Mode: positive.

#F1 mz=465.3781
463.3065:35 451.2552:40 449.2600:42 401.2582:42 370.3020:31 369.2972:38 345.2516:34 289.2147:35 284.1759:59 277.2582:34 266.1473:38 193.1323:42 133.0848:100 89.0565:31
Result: Best ion formula, uncertain: C25H53O7+. This scan alone may not settle the call. Some main peaks are unassigned, so the spectrum may be mixed. Eluted at 427 s.

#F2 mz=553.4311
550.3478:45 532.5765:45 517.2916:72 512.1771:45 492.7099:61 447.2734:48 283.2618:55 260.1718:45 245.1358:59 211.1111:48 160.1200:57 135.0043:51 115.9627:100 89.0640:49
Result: The ion is C29H61O9+. This scan alone may not settle the call. Some main peaks are unassigned, so the spectrum may be mixed. Eluted at 428 s.

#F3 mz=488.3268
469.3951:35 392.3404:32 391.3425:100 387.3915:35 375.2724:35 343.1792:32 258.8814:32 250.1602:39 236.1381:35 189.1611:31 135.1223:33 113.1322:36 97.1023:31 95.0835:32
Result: Best ion formula, uncertain: C22H50NO8S+. This scan alone may not settle the call. Eluted at 431 s.

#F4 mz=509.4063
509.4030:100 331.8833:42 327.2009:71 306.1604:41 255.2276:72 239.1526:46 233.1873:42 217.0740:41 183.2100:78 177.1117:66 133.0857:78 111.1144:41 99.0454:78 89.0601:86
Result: Best ion formula, uncertain: C27H57O8+. This scan alone may not settle the call. Some main peaks are unassigned, so the spectrum may be mixed. Eluted at 432 s.

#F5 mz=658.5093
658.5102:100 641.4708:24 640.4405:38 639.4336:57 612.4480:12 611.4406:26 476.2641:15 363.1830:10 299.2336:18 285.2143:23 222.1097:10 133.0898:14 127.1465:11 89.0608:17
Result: Best ion formula, uncertain: C33H72NO11+. This scan alone may not settle the call. Some main peaks are unassigned, so the spectrum may be mixed. Eluted at 432 s.

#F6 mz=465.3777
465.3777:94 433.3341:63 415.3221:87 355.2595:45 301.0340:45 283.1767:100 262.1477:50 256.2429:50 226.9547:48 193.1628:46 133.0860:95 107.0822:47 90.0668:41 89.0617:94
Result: Best ion formula, uncertain: C25H53O7+. Some main peaks are unassigned, so the spectrum may be mixed. Eluted at 434 s.

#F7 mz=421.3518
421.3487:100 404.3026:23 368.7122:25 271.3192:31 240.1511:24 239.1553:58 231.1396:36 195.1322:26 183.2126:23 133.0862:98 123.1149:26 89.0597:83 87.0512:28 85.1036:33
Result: Ion C23H49O6+, likely [M+H]+ of C23H48O6; structure open. Some main peaks are unassigned, so the spectrum may be mixed. Eluted at 434 s.

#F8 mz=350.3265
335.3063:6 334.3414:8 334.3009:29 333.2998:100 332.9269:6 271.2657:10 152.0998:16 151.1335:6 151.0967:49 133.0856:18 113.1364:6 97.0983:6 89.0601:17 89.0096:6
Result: [M+NH4]+ of C19H40O4; a weak lead is 2-[2-(2-tridecoxyethoxy)ethoxy]ethanol, CCCCCCCCCCCCCOCCOCCOCCO or something close to it. This scan alone may not settle the call. Eluted at 435 s.
Fragment ions: 151.0967 = C6H15O4+ | 333.2998 = C19H41O4+ (NH3 lost)
Candidates for C19H40O4 [M+NH4]+, with the chance of each: 2-[2-(2-tridecoxyethoxy)ethoxy]ethanol, CCCCCCCCCCCCCOCCOCCOCCO (0.66) | something else (0.34)

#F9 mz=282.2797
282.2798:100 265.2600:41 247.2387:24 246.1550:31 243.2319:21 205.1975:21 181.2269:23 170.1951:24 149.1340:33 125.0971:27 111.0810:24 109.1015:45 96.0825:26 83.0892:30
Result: Best ion formula, uncertain: C18H36NO+. Eluted at 448 s.

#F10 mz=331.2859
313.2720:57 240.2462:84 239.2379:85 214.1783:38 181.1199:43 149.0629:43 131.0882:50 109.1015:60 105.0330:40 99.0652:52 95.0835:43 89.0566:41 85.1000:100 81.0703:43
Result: The ion is C19H39O4+. This scan alone may not settle the call. Some main peaks are unassigned, so the spectrum may be mixed. Eluted at 448 s.

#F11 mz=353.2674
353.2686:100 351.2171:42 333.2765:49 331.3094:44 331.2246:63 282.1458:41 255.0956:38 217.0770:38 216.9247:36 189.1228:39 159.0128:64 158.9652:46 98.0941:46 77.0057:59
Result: The ion is C19H38NaO4+. Another ion of the same compound would help confirm this. Some main peaks are unassigned, so the spectrum may be mixed. Eluted at 448 s.

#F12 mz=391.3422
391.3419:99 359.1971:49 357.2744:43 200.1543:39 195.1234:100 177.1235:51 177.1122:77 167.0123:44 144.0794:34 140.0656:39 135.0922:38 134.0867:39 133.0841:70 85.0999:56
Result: Best ion formula, uncertain: C22H47O5+. This scan alone may not settle the call. Some main peaks are unassigned, so the spectrum may be mixed. Eluted at 460 s.

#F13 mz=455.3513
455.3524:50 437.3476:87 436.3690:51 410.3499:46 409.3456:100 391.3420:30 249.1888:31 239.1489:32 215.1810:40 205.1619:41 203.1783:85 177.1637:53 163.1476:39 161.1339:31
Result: The ion is C30H47O3+. Some main peaks are unassigned, so the spectrum may be mixed. Eluted at 461 s.

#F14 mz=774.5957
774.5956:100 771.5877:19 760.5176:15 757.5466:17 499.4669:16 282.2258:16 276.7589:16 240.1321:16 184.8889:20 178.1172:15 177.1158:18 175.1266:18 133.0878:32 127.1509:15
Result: Best ion formula, uncertain: C39H84NO13+. This scan alone may not settle the call. Eluted at 465 s.

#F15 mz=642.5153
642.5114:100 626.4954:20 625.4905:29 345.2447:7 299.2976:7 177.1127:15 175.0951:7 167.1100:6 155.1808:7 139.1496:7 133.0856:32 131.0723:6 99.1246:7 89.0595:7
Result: Best ion formula, uncertain: C33H72NO10+. Eluted at 469 s.

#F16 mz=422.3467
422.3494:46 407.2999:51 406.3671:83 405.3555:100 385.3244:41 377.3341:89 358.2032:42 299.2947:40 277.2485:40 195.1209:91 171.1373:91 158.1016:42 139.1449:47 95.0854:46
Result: Best ion formula, uncertain: C22H48NO6+. The call may need more than this one scan. Some main peaks are unassigned, so the spectrum may be mixed. Eluted at 471 s.

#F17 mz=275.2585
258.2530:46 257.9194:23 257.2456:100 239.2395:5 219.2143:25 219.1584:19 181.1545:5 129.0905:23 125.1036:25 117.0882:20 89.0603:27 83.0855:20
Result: Ion C16H35O3+, likely [M+H]+ of C16H34O3; structure open. This scan alone may not settle the call. Eluted at 473 s.
Fragment ions: 83.0855 = C6H11+ | 129.0905 = C7H13O2+ | 257.2456 = C16H33O2+ (H2O lost)

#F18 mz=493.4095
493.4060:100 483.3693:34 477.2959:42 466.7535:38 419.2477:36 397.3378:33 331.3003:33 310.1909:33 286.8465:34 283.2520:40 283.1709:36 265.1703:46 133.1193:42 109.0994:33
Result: The ion is C27H57O7+. This scan alone may not settle the call. Some main peaks are unassigned, so the spectrum may be mixed. Eluted at 477 s.

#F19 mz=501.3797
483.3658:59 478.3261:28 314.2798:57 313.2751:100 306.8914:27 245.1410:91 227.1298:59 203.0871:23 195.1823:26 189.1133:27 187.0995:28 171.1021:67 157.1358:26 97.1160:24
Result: The ion is C28H53O7+. Another ion of the same compound would help confirm this. Eluted at 482 s.

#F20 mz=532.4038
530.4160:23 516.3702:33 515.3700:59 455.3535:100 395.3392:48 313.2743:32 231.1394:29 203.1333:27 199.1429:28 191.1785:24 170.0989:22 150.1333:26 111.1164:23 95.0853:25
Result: Best ion formula, uncertain: C32H54NO5+. This scan alone may not settle the call. Eluted at 490 s.
Fragment ions: 95.0853 = C7H11+ | 111.1164 = C8H15+ | 191.1785 = C14H23+ | 231.1394 = C15H19O2+ | 313.2743 = C19H37O3+ | 455.3535 = C30H47O3+ (C2H7NO2 lost) | 515.3700 = C32H51O5+ (NH3 lost) | 516.3702 = C31H50NO5+ (CH4 lost)

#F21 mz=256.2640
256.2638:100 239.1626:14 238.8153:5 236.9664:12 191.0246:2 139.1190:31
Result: Best ion formula, uncertain: C16H34NO+. This scan alone may not settle the call. Eluted at 490 s.

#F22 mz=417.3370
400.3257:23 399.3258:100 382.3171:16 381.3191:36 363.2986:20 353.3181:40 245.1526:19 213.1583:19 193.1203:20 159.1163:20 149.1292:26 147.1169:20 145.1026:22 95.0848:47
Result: The ion is C27H45O3+. Eluted at 491 s.

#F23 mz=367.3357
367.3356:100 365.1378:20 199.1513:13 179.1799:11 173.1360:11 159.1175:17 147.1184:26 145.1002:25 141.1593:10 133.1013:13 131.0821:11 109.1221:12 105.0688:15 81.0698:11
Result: Best ion formula, uncertain: C27H43+. Eluted at 494 s.

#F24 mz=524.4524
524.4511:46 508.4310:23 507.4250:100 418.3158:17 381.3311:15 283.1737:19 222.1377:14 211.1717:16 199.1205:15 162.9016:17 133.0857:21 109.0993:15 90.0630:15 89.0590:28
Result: The ion is C28H62NO7+. This scan alone may not settle the call. Eluted at 494 s.

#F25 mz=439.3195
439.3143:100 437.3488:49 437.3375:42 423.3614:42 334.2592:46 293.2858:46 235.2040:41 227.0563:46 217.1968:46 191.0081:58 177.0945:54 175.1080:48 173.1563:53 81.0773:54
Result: The ion is C27H44NaO3+. Another ion of the same compound would help confirm this. Some main peaks are unassigned, so the spectrum may be mixed. Eluted at 494 s.

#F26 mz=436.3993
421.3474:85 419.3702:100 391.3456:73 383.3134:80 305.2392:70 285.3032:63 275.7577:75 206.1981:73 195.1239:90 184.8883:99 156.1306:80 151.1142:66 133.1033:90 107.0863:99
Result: Best ion formula, uncertain: C24H54NO5+. This scan alone may not settle the call. Some main peaks are unassigned, so the spectrum may be mixed. Eluted at 500 s.

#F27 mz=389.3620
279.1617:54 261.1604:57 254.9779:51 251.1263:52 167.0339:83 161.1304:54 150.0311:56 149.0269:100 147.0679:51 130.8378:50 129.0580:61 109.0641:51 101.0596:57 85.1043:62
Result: Best ion formula, uncertain: C23H49O4+. Another ion of the same compound would help confirm this. Some main peaks are unassigned, so the spectrum may be mixed. Eluted at 518 s.

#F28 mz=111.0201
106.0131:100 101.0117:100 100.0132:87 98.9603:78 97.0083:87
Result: Best ion formula, uncertain: C2H8O3P+. This scan alone may not settle the call. Some main peaks are unassigned, so the spectrum may be mixed. Eluted at 519 s.

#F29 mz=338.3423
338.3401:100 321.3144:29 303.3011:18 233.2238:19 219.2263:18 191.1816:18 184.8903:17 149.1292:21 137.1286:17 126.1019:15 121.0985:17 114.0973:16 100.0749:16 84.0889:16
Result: Best ion formula, uncertain: C22H44NO+. Eluted at 520 s.

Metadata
Species: Homo sapiens
Mass spectrometer: maXis
Time: week 9
Material: skin swab, Foot
Clinical group: healthy
Treatment: personal products resumed
Method: C18 positive ESI, maXis Q-TOF
Data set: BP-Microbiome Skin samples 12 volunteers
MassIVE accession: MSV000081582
